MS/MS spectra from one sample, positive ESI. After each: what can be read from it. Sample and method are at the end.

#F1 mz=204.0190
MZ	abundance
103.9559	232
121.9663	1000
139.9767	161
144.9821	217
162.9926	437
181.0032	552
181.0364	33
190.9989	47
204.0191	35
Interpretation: Reads as metal adduct ion. (p = 0.71). Retention time: 13.1 min.

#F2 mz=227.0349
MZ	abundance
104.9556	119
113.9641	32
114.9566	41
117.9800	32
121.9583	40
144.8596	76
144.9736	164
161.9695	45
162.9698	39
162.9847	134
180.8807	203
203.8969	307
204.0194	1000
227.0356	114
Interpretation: Reads as inorganic or metal-containing ion. (p = 0.80). Retention time: 13.1 min.

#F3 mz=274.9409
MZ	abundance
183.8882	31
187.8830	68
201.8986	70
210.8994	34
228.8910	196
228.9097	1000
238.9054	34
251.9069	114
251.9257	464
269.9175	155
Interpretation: Reads as inorganic or metal-containing ion. (p = 0.80). Retention time: 12.9 min.

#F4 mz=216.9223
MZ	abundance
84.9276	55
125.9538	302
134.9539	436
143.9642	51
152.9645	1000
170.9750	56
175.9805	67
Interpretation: Reads as inorganic or metal-containing ion. (p = 0.80). Retention time: 13.1 min.

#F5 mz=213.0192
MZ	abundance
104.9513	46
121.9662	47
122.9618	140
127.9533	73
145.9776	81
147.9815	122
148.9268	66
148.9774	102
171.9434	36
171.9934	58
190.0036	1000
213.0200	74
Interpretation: Likely iron adduct ion: FeC6H11N3O2+. (p = 0.89). Retention time: 13.0 min.

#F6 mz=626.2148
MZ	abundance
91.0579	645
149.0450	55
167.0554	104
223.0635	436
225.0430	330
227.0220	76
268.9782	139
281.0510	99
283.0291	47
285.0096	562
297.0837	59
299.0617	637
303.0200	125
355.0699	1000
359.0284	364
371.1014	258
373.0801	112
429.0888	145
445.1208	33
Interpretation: Reads as siloxane background ion. (p = 0.95). Retention time: 13.0 min.

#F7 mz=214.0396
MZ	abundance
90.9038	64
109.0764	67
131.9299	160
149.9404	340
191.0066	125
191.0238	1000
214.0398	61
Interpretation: Likely iron adduct ion: FeC7H14N2O2+. (p = 0.56). Retention time: 13.1 min.

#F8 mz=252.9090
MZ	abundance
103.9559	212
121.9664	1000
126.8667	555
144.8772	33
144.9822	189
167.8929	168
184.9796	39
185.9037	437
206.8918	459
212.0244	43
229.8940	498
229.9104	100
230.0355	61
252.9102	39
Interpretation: Reads as inorganic or metal-containing ion. (p = 0.80). Retention time: 13.0 min.

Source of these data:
Source given for the study: environmental samples
Instrument: Q Exactive
Preparation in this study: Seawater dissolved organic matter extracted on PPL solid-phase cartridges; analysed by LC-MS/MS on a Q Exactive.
Sample metadata: setting: coastal survey (MBHUI); material: seawater dissolved organic matter (PPL extract); extract: PPL solid phase extraction
Project: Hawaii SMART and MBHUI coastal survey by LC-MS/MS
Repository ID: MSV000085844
